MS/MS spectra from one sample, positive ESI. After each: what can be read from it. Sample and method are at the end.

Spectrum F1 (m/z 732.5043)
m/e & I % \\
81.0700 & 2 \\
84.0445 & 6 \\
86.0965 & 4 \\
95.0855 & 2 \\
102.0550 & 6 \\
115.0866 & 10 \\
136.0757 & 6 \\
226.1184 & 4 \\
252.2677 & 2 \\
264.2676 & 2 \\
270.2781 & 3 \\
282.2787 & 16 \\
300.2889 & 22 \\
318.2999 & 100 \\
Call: Small ions: 115.0866 C5H11N2O+, 102.0550 C4H8NO2+, 84.0445 C4H6NO+. It comes off at 294 s.

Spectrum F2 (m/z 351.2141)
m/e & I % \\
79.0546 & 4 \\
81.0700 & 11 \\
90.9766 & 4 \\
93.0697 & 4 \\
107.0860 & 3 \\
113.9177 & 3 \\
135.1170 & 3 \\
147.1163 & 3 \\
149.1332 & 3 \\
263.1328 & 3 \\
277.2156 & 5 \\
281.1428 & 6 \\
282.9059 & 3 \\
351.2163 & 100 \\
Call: Small ions: 149.1332 C11H17+, 147.1163 C11H15+, 135.1170 C10H15+, 107.0860 C8H11+, 93.0697 C7H9+, 81.0700 C6H9+, 79.0546 C6H7+. It comes off at 275 s.

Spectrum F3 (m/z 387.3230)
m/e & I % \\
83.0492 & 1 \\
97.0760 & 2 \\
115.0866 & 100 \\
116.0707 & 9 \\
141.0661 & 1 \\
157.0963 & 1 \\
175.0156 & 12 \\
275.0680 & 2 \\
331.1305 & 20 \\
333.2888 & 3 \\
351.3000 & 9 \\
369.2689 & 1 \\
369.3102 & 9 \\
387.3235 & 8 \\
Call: Tentatively 3-hydroxyhexadecanoyl ornithine, CCCCCCCCCCCCCC(O)CC(=O)NC(CCCN)C(=O)O or a related isomer (C21H42N2O4, [M+H]+). Class: Carboxylic acids and derivatives. Confidence 0.54. It comes off at 287 s.
Assigned peaks: 115.0866 = C5H11N2O+; 116.0707 = C5H10NO2+; 351.3000 = C21H39N2O2+ (2 H2O lost); 369.3102 = C21H41N2O3+ (H2O lost); 387.3235 = C21H43N2O4+ (precursor)
Ranked candidates for C21H42N2O4 [M+H]+: 3-hydroxyhexadecanoyl ornithine, CCCCCCCCCCCCCC(O)CC(=O)NC(CCCN)C(=O)O: 0.54; something else: 0.46

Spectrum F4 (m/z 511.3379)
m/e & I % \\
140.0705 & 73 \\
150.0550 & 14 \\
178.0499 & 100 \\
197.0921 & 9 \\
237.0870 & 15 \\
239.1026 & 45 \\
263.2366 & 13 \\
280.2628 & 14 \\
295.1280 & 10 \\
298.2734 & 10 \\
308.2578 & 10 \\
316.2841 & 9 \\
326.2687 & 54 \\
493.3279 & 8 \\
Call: No annotation. It comes off at 301 s.

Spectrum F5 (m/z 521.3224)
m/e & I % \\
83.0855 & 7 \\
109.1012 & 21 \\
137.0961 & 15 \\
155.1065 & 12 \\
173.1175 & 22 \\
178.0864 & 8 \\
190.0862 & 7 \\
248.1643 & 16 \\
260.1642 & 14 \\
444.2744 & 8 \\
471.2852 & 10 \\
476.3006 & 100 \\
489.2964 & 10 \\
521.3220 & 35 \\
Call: Ion C28H45N2O7+, likely [M+H]+ of C28H44N2O7; structure open. Confidence 0.90. It comes off at 287 s.
Assigned peaks: 83.0855 = C6H11+; 109.1012 = C8H13+; 137.0961 = C9H13O+; 155.1065 = C9H15O2+; 173.1175 = C9H17O3+; 178.0864 = C10H12NO2+; 190.0862 = C11H12NO2+; 248.1643 = C15H22NO2+; 260.1642 = C16H22NO2+; 444.2744 = C26H38NO5+ (C2H7NO2 lost); 471.2852 = C27H39N2O5+ (CH6O2 lost); 476.3006 = C27H42NO6+ (CH3NO lost); 489.2964 = C27H41N2O6+ (CH4O lost); 521.3220 = C28H45N2O7+ (precursor)

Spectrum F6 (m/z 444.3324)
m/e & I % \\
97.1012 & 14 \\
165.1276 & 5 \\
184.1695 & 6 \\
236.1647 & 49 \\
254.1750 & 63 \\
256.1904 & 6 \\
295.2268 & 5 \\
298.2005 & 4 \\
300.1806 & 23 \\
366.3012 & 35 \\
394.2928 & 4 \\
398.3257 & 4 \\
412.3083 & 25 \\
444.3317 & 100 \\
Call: Ion C24H46NO6+, likely [M+H]+ of C24H45NO6; structure open. Confidence 0.73. It comes off at 260 s.
Assigned peaks: 97.1012 = C7H13+; 165.1276 = C11H17O+; 184.1695 = C11H22NO+; 236.1647 = C14H22NO2+; 254.1750 = C14H24NO3+; 256.1904 = C14H26NO3+; 295.2268 = C18H31O3+; 298.2005 = C16H28NO4+; 300.1806 = C15H26NO5+; 366.3012 = C22H40NO3+ (C2H6O3 lost); 398.3257 = C23H44NO4+ (CH2O2 lost); 444.3317 = C24H46NO6+ (precursor)

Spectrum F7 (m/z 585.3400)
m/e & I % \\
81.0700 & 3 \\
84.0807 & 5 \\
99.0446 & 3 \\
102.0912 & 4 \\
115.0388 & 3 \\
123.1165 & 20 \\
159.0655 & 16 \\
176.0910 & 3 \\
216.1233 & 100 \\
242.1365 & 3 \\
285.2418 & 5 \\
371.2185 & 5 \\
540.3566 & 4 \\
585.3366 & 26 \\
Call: Ion formula probably C29H49N2O10+. Confidence 0.58. It comes off at 260 s.
Assigned peaks: 84.0807 = C5H10N+; 123.1165 = C9H15+; 159.0655 = C7H11O4+; 216.1233 = C10H18NO4+; 285.2418 = C17H33O3+; 371.2185 = C18H31N2O6+; 585.3366 = C29H49N2O10+ (precursor)

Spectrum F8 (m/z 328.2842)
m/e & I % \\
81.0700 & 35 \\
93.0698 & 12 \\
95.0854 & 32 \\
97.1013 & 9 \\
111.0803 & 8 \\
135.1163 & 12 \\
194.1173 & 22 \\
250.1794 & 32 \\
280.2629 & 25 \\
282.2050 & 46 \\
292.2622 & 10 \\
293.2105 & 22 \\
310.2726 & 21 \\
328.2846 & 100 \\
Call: Composition C19H38NO3+; not identified further. Confidence 0.99. It comes off at 297 s.
Assigned peaks: 81.0700 = C6H9+; 93.0698 = C7H9+; 95.0854 = C7H11+; 97.1013 = C7H13+; 111.0803 = C7H11O+; 135.1163 = C10H15+; 280.2629 = C18H34NO+ (CH4O2 lost); 292.2622 = C19H34NO+ (2 H2O lost); 310.2726 = C19H36NO2+ (H2O lost); 328.2846 = C19H38NO3+ (precursor)

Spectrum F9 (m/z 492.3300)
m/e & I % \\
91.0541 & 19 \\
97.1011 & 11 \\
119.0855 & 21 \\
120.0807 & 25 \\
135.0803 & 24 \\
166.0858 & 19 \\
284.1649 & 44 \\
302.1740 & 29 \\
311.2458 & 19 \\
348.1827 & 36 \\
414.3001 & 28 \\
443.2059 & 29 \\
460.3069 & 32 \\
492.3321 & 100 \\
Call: Ion formula probably C28H46NO6+. Confidence 0.81. It comes off at 279 s.
Assigned peaks: 91.0541 = C7H7+; 97.1011 = C7H13+; 119.0855 = C9H11+; 120.0807 = C8H10N+; 135.0803 = C9H11O+; 166.0858 = C9H12NO2+; 302.1740 = C18H24NO3+; 414.3001 = C26H40NO3+ (C2H6O3 lost); 460.3069 = C27H42NO5+ (CH4O lost); 492.3321 = C28H46NO6+ (precursor)

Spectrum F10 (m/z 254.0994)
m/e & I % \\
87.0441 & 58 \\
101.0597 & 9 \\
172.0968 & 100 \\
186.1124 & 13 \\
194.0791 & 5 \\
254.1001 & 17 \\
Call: [M+Na]+ of C10H17NO5; best candidate, uncertain: 2-[acetyl(2-acetyloxyethyl)amino]ethyl acetate, CC(=O)OCCN(CCOC(C)=O)C(C)=O. Class: Carboxylic acids and derivatives. Confidence 0.65. It comes off at 279 s.
Assigned peaks: 87.0441 = C4H7O2+; 101.0597 = C5H9O2+; 172.0968 = C8H14NO3+ (C2H3NaO2 lost); 186.1124 = C9H16NO3+ (CHNaO2 lost); 194.0791 = C8H13NNaO3+ (C2H4O2 lost); 254.1001 = C10H17NNaO5+ (precursor)
Ranked candidates for C10H17NO5 [M+Na]+: 2-[acetyl(2-acetyloxyethyl)amino]ethyl acetate, CC(=O)OCCN(CCOC(C)=O)C(C)=O: 0.65; something else: 0.35

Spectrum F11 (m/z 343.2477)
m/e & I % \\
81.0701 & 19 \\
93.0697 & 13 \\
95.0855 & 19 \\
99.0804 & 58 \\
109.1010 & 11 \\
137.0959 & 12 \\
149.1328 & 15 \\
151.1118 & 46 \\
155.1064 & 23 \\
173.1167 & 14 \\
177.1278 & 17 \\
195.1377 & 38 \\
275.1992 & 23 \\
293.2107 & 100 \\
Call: A weak lead: FA 18:2;O3 methyl ester, C19H34O5, [M+H]+. Confidence 0.51. It comes off at 283 s.
Assigned peaks: 81.0701 = C6H9+; 93.0697 = C7H9+; 95.0855 = C7H11+; 99.0804 = C6H11O+; 109.1010 = C8H13+; 137.0959 = C9H13O+; 149.1328 = C11H17+; 151.1118 = C10H15O+; 155.1064 = C9H15O2+; 173.1167 = C9H17O3+; 177.1278 = C12H17O+; 195.1377 = C12H19O2+; 293.2107 = C18H29O3+ (CH6O2 lost)

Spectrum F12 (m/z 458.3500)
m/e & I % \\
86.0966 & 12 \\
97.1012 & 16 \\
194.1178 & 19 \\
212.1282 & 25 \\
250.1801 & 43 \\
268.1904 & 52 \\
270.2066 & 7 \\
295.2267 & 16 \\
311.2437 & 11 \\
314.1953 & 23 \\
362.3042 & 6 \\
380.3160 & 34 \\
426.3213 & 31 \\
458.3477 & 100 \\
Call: Small ions: 97.1012 C7H13+, 86.0966 C5H12N+. Often a marker: 86.0966 (leucine or isoleucine immonium); isomers are possible. It comes off at 270 s.

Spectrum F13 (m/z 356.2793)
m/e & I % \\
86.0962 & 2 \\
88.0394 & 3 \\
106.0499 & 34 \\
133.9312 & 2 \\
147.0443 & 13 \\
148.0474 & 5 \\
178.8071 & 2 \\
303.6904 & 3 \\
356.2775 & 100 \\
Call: A weak lead: FA 17:1 amide of serine, C20H37NO4, [M+H]+. Confidence 0.65. It comes off at 285 s.
Assigned peaks: 86.0962 = C5H12N+; 88.0394 = C3H6NO2+; 106.0499 = C3H8NO3+; 147.0443 = C9H7O2+; 356.2775 = C20H38NO4+ (precursor)

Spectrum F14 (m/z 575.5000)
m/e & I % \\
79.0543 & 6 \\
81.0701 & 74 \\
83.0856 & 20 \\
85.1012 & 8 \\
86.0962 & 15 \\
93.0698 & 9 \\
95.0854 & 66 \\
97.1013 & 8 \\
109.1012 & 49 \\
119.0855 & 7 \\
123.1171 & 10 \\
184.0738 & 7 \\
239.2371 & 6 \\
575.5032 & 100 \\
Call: Tentative formulas, best first: C32H67N2O6+ (score 0.22, explains 91%). Small ions: 123.1171 C9H15+, 119.0855 C9H11+, 109.1012 C8H13+, 97.1013 C7H13+, 95.0854 C7H11+, 93.0698 C7H9+, 86.0962 C5H12N+, 85.1012 C6H13+, 83.0856 C6H11+, 81.0701 C6H9+, 79.0543 C6H7+. It comes off at 290 s.

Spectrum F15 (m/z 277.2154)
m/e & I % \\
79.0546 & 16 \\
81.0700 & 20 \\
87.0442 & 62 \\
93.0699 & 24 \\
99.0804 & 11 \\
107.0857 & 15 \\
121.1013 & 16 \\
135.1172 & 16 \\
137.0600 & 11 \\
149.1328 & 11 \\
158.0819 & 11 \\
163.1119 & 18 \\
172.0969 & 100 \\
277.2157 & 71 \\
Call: Composition C18H29O2+; not identified further. Confidence 1.00. It comes off at 263 s.
Assigned peaks: 79.0546 = C6H7+; 81.0700 = C6H9+; 87.0442 = C4H7O2+; 93.0699 = C7H9+; 99.0804 = C6H11O+; 107.0857 = C8H11+; 121.1013 = C9H13+; 135.1172 = C10H15+; 137.0600 = C8H9O2+; 149.1328 = C11H17+; 163.1119 = C11H15O+; 277.2157 = C18H29O2+ (precursor)

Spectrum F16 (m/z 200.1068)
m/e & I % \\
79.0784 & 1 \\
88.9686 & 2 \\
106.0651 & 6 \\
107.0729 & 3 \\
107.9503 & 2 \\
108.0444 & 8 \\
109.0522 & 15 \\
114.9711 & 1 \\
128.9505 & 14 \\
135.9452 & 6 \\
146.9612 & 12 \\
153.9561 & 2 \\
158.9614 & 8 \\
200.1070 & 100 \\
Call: Composition C13H14NO+; not identified further. This scan alone may not settle the call. It comes off at 260 s.

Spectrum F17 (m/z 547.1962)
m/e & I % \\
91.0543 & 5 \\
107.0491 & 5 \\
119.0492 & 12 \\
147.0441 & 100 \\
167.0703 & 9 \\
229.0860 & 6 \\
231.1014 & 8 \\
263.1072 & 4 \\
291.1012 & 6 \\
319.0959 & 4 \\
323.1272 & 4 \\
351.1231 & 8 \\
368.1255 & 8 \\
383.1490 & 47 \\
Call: Ion C31H31O9+, likely [M+H]+ of C31H30O9; structure open. Confidence 0.74. It comes off at 265 s.
Assigned peaks: 91.0543 = C7H7+; 107.0491 = C7H7O+; 119.0492 = C8H7O+; 147.0441 = C9H7O2+; 167.0703 = C9H11O3+; 229.0860 = C14H13O3+; 231.1014 = C14H15O3+; 291.1012 = C19H15O3+; 323.1272 = C20H19O4+; 351.1231 = C21H19O5+; 383.1490 = C22H23O6+

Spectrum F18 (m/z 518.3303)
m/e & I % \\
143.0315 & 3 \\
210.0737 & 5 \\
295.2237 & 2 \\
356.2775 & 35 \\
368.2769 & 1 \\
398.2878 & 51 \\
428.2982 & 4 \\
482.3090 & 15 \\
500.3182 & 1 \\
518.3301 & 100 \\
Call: Ion C24H49NNaO9+, likely [M+Na]+ of C24H49NO9; structure open. This ion alone may not settle the call. Confidence 0.86. It comes off at 260 s.
Assigned peaks: 143.0315 = C4H8NaO4+; 356.2775 = C18H39NNaO4+; 398.2878 = C20H41NNaO5+; 428.2982 = C21H43NNaO6+ (C3H6O3 lost); 518.3301 = C24H49NNaO9+ (precursor)

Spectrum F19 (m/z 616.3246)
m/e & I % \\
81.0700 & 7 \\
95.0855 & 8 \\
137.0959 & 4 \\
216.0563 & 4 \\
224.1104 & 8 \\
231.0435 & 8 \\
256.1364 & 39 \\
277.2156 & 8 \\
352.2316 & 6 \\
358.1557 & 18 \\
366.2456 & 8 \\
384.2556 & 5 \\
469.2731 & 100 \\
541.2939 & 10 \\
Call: Ion formula probably C29H50N3O9S+. This scan alone may not settle the call. Confidence 0.63. It comes off at 269 s.
Assigned peaks: 81.0700 = C6H9+; 95.0855 = C7H11+; 224.1104 = C12H18NOS+; 256.1364 = C13H22NO2S+; 277.2156 = C18H29O2+; 358.1557 = C16H26N2O5S+•; 366.2456 = C21H36NO2S+; 384.2556 = C21H38NO3S+; 469.2731 = C24H41N2O5S+; 541.2939 = C27H45N2O7S+ (C2H5NO2 lost)

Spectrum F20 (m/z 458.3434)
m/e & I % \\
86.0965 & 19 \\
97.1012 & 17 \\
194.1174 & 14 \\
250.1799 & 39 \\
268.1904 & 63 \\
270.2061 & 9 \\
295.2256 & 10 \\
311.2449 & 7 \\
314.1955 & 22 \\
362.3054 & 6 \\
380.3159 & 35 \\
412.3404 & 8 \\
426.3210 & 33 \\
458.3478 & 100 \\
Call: Small ions: 97.1012 C7H13+, 86.0965 C5H12N+. Often a marker: 86.0965 (leucine or isoleucine immonium); isomers are possible. It comes off at 268 s.

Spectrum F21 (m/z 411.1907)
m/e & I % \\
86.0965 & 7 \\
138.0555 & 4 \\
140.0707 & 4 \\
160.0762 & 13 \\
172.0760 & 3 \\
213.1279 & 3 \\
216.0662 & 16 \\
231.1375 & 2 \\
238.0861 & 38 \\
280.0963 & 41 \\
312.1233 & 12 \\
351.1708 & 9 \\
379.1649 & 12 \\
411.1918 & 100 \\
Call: Ion C23H27N2O5+, likely [M+H]+ of C23H26N2O5; structure open. Confidence 0.74. It comes off at 261 s.
Assigned peaks: 86.0965 = C5H12N+; 138.0555 = C7H8NO2+; 140.0707 = C7H10NO2+; 160.0762 = C10H10NO+; 172.0760 = C11H10NO+; 213.1279 = C15H17O+; 216.0662 = C12H10NO3+; 231.1375 = C15H19O2+; 238.0861 = C15H12NO2+; 280.0963 = C17H14NO3+; 312.1233 = C18H18NO4+ (C5H9NO lost); 351.1708 = C21H23N2O3+ (C2H4O2 lost); 379.1649 = C22H23N2O4+ (CH4O lost); 411.1918 = C23H27N2O5+ (precursor)

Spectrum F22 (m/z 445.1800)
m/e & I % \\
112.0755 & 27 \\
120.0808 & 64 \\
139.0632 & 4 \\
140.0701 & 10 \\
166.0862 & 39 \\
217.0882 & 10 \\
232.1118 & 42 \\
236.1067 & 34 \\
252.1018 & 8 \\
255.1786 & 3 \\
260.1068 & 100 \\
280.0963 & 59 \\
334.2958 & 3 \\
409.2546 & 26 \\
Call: Tentative formulas, best first: C23H29N2O5S+ (score 0.14, explains 88%). Small ions: 120.0808 C8H10N+. Often a marker: 120.0808 (phenylalanine immonium); isomers are possible. It comes off at 267 s.

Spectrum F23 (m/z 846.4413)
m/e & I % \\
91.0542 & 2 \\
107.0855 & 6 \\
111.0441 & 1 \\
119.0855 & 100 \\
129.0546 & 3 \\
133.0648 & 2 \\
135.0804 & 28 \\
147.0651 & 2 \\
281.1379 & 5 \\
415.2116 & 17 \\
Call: Small ions: 119.0855 C9H11+, 107.0855 C8H11+. It comes off at 291 s.

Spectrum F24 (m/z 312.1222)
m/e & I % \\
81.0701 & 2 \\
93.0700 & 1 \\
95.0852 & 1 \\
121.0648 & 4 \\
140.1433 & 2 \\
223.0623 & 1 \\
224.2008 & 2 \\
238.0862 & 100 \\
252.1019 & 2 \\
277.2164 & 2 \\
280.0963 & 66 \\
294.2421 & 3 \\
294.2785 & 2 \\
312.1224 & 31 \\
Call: Ion formula probably C18H18NO4+. The call may need more than this one scan. Confidence 0.65. It comes off at 296 s.
Assigned peaks: 121.0648 = C8H9O+; 238.0862 = C15H12NO2+ (C3H6O2 lost); 280.0963 = C17H14NO3+ (CH4O lost); 312.1224 = C18H18NO4+ (precursor)

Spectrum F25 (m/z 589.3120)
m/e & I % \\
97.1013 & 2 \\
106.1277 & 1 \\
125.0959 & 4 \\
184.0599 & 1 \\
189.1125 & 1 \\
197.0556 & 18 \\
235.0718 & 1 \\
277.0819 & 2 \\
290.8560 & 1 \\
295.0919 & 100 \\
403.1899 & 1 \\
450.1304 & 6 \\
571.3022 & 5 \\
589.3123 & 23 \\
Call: Ion formula probably C31H45N2O9+. Confidence 0.53. It comes off at 258 s.
Assigned peaks: 125.0959 = C8H13O+; 197.0556 = C8H9N2O4+; 295.0919 = C13H15N2O6+; 571.3022 = C31H43N2O8+ (H2O lost); 589.3123 = C31H45N2O9+ (precursor)

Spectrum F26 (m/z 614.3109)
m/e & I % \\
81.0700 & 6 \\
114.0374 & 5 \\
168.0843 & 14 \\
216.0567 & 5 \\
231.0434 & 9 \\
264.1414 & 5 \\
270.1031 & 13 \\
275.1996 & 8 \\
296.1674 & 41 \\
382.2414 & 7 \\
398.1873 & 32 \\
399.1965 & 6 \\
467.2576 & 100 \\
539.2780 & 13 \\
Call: Ion C29H48N3O9S+, likely [M+H]+ of C29H47N3O9S; structure open. Class: Carboxylic acids and derivatives. This ion alone may not settle the call. Confidence 0.75. It comes off at 259 s.
Assigned peaks: 81.0700 = C6H9+; 114.0374 = C5H8NS+; 168.0843 = C9H14NS+; 264.1414 = C15H22NOS+; 270.1031 = C18H12N3+; 275.1996 = C18H27O2+; 296.1674 = C16H26NO2S+; 382.2414 = C21H36NO3S+; 398.1873 = C19H30N2O5S+•; 399.1965 = C19H31N2O5S+; 467.2576 = C24H39N2O5S+; 539.2780 = C27H43N2O7S+ (C2H5NO2 lost)

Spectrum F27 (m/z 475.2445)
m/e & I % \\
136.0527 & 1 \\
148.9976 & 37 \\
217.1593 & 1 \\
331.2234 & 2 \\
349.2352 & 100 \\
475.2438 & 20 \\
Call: Ion formula probably C21H41NaO8P+. Confidence 0.52. It comes off at 284 s.
Assigned peaks: 148.9976 = C2H7NaO4P+; 349.2352 = C19H34NaO4+; 475.2438 = C21H41NaO8P+ (precursor)

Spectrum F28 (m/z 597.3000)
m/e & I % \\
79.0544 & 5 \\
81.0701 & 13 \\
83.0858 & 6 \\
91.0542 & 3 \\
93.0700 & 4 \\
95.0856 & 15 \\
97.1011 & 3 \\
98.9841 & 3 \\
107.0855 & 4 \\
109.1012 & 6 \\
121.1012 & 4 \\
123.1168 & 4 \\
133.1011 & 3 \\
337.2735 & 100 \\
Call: A weak lead: LPI 18:2, C27H49O12P, [M+H]+. Confidence 0.66. It comes off at 295 s.
Assigned peaks: 79.0544 = C6H7+; 81.0701 = C6H9+; 83.0858 = C6H11+; 93.0700 = C7H9+; 95.0856 = C7H11+; 107.0855 = C8H11+; 109.1012 = C8H13+; 121.1012 = C9H13+; 337.2735 = C21H37O3+

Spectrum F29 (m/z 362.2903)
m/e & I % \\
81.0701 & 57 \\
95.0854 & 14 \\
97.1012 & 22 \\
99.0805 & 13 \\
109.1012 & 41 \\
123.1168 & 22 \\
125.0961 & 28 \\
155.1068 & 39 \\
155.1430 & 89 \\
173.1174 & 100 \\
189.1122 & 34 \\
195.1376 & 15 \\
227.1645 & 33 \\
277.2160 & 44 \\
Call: A weak lead: FA 19:1;O3, C19H36O5, [M+NH4]+. Confidence 0.69. It comes off at 264 s.
Assigned peaks: 81.0701 = C6H9+; 95.0854 = C7H11+; 97.1012 = C7H13+; 99.0805 = C6H11O+; 109.1012 = C8H13+; 123.1168 = C9H15+; 125.0961 = C8H13O+; 155.1068 = C9H15O2+; 155.1430 = C10H19O+; 173.1174 = C9H17O3+; 189.1122 = C9H17O4+; 195.1376 = C12H19O2+; 277.2160 = C18H29O2+ (CH11NO3 lost)

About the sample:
Sample origin: Zea mays, Bacillus subtilis
MS platform: Q-Exactive
Preparation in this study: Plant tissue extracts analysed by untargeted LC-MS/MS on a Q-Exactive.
Time: time point T3
Material: seed
Title: Corn Time Laps II
Repository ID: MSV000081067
